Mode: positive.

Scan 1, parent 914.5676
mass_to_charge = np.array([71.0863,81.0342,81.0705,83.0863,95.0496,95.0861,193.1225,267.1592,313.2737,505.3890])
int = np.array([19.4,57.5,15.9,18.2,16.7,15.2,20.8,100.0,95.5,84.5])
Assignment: By mass alone: 95.0861 C7H11+, 95.0496 C6H7O+, 83.0863 C6H11+, 81.0705 C6H9+, 81.0342 C5H5O+. No formula scored well. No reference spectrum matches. Energy setting: 27.5.

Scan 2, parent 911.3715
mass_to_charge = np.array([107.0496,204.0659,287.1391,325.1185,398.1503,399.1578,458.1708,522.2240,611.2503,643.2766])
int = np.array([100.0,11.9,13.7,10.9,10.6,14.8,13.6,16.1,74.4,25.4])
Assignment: By mass alone: 107.0496 C7H7O+. No formula scored well. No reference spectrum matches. Energy setting: 27.5.

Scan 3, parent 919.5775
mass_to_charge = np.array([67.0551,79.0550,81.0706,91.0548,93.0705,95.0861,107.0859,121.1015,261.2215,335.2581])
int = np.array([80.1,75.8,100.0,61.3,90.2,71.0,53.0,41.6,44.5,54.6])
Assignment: By mass alone: 121.1015 C9H13+, 107.0859 C8H11+, 95.0861 C7H11+, 93.0705 C7H9+, 91.0548 C7H7+, 81.0706 C6H9+, 79.0550 C6H7+. No formula scored well. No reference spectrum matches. Energy setting: 27.5.

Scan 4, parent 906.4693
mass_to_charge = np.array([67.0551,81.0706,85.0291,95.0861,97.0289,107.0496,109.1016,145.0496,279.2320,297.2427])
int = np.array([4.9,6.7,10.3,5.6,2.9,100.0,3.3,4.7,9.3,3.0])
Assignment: By mass alone: 107.0496 C7H7O+, 95.0861 C7H11+, 85.0291 C4H5O2+, 81.0706 C6H9+. No formula scored well. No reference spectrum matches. Energy setting: 27.5.

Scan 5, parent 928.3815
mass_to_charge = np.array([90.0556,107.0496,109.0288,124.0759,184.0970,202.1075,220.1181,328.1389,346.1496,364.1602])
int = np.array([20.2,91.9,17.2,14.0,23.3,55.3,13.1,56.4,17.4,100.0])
ann = ["C3H8NO2+","C7H7O+","C6H5O2+","C7H10NO+","C9H14NO3+","C9H16NO4+","C9H18NO5+","","C15H24NO8+","C15H26NO9+"]
Assignment: Tentative composition C43H62NO21+. (p = 0.78). Energy setting: 27.5.

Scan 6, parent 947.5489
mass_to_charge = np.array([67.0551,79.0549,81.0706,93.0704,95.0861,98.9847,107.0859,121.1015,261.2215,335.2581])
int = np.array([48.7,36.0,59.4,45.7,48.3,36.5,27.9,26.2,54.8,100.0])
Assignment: By mass alone: 121.1015 C9H13+, 107.0859 C8H11+, 95.0861 C7H11+, 93.0704 C7H9+, 81.0706 C6H9+, 79.0549 C6H7+. No formula scored well. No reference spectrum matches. Energy setting: 27.5.

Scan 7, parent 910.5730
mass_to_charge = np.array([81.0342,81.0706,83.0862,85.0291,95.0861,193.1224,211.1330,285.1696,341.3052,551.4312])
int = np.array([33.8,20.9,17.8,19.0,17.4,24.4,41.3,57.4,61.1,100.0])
ann = ["C5H5O+","C6H9+","C6H11+","C4H5O2+","C7H11+","C12H17O2+","C12H19O3+","C15H25O5+","C21H41O3+","C33H59O6+"]
Assignment: Ion C45H84NO17+, likely [M+NH4]+ of C45H80O17; structure open. (p = 0.81). Energy setting: 27.5.

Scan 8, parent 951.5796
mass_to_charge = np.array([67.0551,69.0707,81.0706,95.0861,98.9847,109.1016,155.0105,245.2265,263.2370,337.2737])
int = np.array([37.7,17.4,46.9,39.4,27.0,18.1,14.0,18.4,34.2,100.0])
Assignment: By mass alone: 109.1016 C8H13+, 95.0861 C7H11+, 81.0706 C6H9+. No formula scored well. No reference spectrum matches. Energy setting: 27.5.

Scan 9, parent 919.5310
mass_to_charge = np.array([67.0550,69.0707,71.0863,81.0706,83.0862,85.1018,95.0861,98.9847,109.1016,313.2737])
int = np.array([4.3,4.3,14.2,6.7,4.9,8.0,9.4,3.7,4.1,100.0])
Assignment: By mass alone: 95.0861 C7H11+, 85.1018 C6H13+, 81.0706 C6H9+. No formula scored well. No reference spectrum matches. Energy setting: 27.5.

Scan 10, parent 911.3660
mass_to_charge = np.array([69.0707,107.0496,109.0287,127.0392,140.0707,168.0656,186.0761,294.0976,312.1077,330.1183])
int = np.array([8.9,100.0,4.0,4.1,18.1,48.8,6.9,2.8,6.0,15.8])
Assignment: By mass alone: 168.0656 C8H10NO3+, 140.0707 C7H10NO2+, 107.0496 C7H7O+. No formula scored well. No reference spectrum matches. Energy setting: 27.5.

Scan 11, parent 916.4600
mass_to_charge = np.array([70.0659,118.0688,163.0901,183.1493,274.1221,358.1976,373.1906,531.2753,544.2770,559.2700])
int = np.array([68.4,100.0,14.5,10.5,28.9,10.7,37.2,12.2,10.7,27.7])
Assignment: No formula scored well. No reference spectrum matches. Energy setting: 27.5.

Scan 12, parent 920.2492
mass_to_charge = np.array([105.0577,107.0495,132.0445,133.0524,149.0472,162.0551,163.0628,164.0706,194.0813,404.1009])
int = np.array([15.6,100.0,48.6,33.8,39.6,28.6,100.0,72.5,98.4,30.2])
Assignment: By mass alone: 107.0495 C7H7O+. No formula scored well. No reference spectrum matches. Energy setting: 27.5.

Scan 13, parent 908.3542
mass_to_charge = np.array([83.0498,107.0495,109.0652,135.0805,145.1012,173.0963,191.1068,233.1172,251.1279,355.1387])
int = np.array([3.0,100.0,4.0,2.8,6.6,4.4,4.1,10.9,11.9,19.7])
ann = ["","C7H7O+","C7H9O+","","C11H13+","C12H13O+","C12H15O2+","C14H17O3+","C14H19O4+",""]
Assignment: Ion C43H58NO20+, likely [M+NH4]+ of C43H54O20; structure open. (p = 0.80). Energy setting: 27.5.

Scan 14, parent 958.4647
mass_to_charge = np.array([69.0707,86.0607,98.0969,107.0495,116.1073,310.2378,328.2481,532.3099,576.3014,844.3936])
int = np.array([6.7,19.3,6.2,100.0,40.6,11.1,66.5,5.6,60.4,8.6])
ann = ["C5H9+","","","C7H7O+","","C18H32NO3+","","","",""]
Assignment: Tentative composition C46H72NO20+. (p = 0.59). Energy setting: 27.5.

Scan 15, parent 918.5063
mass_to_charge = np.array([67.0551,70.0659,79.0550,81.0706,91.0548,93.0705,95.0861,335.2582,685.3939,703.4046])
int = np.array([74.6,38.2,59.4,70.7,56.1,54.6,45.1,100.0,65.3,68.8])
ann = ["C5H7+","","C6H7+","C6H9+","C7H7+","C7H9+","C7H11+","C21H35O3+","",""]
Assignment: Tentative composition C45H76NO18+. (p = 0.78). Energy setting: 27.5.

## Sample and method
Study organism: Bletilla striata
Instrument: Q Exactive
Study: Reference metabolome of Bletilla striata, several tissues, redundant spectra removed
